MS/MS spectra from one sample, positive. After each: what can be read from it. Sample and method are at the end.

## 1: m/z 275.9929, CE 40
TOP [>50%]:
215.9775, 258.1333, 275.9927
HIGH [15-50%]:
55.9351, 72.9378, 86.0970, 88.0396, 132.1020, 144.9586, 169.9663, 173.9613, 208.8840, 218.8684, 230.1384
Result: Likely inorganic or metal-containing ion. (p = 0.80). RT = 3.6 min

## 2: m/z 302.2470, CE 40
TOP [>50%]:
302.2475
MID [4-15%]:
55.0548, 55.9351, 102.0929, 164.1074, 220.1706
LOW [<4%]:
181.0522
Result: Ion formula probably C20H32NO+. This scan alone may not settle the call. (p = 0.87). RT = 3.6 min.
Annotated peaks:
55.0548 = C4H7+
164.1074 = C10H14NO+
220.1706 = C14H22NO+ (loss of C6H10)
302.2475 = precursor

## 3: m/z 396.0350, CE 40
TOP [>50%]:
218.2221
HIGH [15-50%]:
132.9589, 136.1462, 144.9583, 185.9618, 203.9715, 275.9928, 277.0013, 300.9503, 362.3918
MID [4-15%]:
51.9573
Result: Likely inorganic or metal-containing ion. This scan alone may not settle the call. (p = 0.78). RT = 3.6 min

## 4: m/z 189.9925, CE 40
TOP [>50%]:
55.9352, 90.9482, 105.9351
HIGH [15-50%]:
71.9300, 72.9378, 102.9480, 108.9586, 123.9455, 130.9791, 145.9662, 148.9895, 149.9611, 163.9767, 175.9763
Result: Likely inorganic or metal-containing ion. (p = 0.80). RT = 3.6 min

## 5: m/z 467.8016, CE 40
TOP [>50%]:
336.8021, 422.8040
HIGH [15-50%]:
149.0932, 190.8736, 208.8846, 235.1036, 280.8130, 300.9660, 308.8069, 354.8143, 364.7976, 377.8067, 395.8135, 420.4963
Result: Likely inorganic or metal-containing ion. (p = 0.80). RT = 3.6 min

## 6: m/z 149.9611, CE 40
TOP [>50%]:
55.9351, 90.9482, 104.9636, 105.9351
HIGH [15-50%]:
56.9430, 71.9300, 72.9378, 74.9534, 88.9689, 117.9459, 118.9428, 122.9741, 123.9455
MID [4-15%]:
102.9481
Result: Likely inorganic or metal-containing ion. (p = 0.80). RT = 3.6 min

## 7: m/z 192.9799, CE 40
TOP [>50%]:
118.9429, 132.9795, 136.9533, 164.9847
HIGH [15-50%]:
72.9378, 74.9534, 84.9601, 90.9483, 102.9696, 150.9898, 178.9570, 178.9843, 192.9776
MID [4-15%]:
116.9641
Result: Likely inorganic or metal-containing ion. (p = 0.80) The spectrum may be mixed. RT = 3.6 min

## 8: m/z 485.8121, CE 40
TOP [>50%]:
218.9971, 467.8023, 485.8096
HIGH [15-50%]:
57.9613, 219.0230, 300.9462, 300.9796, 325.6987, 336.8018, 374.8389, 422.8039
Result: Likely inorganic or metal-containing ion. (p = 0.65). RT = 3.6 min

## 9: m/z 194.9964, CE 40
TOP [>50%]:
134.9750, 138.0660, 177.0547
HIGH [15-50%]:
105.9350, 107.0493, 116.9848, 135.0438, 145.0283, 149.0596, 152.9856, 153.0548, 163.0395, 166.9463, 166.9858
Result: Mass differences fit C2H4O2 to 134.9750. No confident formula. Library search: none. The spectrum may be mixed. RT = 3.6 min

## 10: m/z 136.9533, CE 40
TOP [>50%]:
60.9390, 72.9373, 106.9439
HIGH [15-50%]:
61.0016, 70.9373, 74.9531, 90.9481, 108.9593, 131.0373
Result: Likely inorganic or metal-containing ion. (p = 0.65). RT = 3.6 min

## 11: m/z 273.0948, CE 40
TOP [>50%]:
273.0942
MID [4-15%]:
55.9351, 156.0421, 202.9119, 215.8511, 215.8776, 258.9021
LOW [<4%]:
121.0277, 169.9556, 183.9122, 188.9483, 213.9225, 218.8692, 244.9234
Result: Likely inorganic or metal-containing ion. This scan alone may not settle the call. (p = 0.78). RT = 3.6 min

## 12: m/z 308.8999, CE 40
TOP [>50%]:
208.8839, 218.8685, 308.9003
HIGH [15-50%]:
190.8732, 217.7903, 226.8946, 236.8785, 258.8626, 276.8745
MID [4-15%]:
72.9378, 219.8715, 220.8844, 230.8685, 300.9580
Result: Likely inorganic or metal-containing ion. (p = 0.80). RT = 3.6 min

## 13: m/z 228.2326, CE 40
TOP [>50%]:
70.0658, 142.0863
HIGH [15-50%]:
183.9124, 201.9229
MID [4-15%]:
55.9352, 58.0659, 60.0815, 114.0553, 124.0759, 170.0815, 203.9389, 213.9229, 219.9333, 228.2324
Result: Low-mass fragments fit 70.0658 C4H8N+, 60.0815 C3H10N+, 58.0659 C3H8N+. No confident formula. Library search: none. The spectrum may be mixed. RT = 3.6 min

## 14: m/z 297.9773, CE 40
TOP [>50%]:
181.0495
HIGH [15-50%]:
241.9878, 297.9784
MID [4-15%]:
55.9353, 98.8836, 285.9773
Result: Likely inorganic or metal-containing ion. This scan alone may not settle the call. (p = 0.78). RT = 3.6 min

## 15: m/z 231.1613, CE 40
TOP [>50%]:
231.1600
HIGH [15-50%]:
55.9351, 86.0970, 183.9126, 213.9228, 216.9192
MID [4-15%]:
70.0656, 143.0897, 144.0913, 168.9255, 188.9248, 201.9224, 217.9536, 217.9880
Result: Low-mass fragments fit 86.0970 C5H12N+, 70.0656 C4H8N+. No confident formula. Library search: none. The spectrum may be mixed. RT = 3.6 min

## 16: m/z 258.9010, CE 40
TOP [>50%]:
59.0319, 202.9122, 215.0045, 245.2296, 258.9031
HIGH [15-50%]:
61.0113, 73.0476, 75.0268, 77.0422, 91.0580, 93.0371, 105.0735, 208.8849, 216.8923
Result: No confident formula. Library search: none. The spectrum may be mixed. RT = 3.6 min

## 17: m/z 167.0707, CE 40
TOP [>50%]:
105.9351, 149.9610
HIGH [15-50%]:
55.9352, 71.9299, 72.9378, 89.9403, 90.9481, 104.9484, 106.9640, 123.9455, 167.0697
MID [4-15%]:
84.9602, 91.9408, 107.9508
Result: The ion is C9H11O3+. May be an in-source fragment. Much of the strong signal is not assigned to this ion. The spectrum may be mixed. RT = 3.6 min

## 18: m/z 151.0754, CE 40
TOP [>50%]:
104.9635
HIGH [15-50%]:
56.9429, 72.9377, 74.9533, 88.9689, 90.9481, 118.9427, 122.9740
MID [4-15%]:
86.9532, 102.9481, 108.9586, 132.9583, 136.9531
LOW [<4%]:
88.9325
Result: Likely inorganic or metal-containing ion. (p = 0.80) The spectrum may be mixed. RT = 3.6 min

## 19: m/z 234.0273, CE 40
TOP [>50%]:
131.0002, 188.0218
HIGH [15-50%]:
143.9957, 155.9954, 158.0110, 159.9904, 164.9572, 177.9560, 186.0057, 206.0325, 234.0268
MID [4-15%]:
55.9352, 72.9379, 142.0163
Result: Reads as nickel adduct ion (NiC7H14NO4+). (p = 0.63). RT = 3.6 min

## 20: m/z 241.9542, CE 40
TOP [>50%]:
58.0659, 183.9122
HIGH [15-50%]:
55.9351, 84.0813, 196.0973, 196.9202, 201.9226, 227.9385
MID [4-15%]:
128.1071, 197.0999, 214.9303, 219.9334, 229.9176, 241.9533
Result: Reads as iron adduct ion (FeC4H10O6S+). (p = 0.90) The spectrum may be mixed. RT = 3.6 min

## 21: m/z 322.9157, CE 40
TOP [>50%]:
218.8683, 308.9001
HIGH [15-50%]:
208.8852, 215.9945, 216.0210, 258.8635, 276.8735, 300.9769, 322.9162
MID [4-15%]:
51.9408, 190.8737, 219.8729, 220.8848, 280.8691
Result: Likely inorganic or metal-containing ion. (p = 0.80). RT = 3.6 min

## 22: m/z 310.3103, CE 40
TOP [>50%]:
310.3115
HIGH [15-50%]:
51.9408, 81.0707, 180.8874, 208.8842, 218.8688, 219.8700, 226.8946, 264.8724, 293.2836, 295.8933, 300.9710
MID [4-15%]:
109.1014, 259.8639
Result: Mass differences fit NH3 to 293.2836. Low-mass fragments fit 109.1014 C8H13+, 81.0707 C6H9+. No confident formula. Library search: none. RT = 3.6 min

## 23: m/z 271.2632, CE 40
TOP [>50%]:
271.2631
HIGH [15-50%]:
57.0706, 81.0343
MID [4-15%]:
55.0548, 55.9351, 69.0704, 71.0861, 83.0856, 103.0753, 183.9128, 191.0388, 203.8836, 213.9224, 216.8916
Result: Likely formula C17H34O2 ([M+H]+, ion C17H35O2+). RT = 3.6 min

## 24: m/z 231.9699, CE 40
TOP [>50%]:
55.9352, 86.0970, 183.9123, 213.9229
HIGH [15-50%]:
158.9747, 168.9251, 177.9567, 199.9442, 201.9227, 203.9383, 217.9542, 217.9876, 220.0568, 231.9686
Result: Likely inorganic or metal-containing ion. (p = 0.80) The spectrum may be mixed. RT = 3.6 min

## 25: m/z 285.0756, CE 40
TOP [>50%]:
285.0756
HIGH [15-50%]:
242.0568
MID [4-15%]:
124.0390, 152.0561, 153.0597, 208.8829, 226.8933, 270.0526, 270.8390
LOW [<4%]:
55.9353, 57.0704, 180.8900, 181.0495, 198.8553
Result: The ion is C16H13O5+. This scan alone may not settle the call. RT = 3.6 min

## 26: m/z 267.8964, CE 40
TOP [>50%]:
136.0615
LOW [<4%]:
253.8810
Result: Likely inorganic or metal-containing ion. This scan alone may not settle the call. (p = 0.78) The spectrum may be mixed. RT = 3.6 min

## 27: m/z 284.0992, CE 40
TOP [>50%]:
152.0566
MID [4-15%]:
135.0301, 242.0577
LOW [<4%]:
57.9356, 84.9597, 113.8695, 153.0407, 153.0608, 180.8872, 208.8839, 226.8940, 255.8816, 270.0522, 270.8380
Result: Likely formula C10H13N5O5 ([M+H]+, ion C10H14N5O5+). Another ion of the same compound would help confirm this. (p = 0.87). RT = 3.6 min.
Annotated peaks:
152.0566 = C5H6N5O+

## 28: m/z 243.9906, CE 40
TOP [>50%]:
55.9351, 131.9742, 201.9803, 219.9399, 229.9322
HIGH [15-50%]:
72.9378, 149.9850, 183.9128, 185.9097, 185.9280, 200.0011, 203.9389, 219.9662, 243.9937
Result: Likely inorganic or metal-containing ion. (p = 0.80) The spectrum may be mixed. RT = 3.6 min

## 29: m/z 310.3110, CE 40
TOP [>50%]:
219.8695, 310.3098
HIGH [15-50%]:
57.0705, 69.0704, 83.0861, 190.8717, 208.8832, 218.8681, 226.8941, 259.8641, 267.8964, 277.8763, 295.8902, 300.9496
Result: Low-mass fragments fit 83.0861 C6H11+, 69.0704 C5H9+, 57.0705 C4H9+. No confident formula. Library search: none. The spectrum may be mixed. RT = 3.6 min

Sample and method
Organism or sample type: Triticum aestivum
Acquired on: Thermo Q Exactive HF-X Orbitrap
Sample metadata: method: positive polarity, C18; extract: 80% methanol; strain: Zhengmai 7698; material: grain; chromatography: Reversed phase; Thermo Hypersil GOLD C18 (100 x 2.1mm, 1.9um); cultivar: ZM7698
Study: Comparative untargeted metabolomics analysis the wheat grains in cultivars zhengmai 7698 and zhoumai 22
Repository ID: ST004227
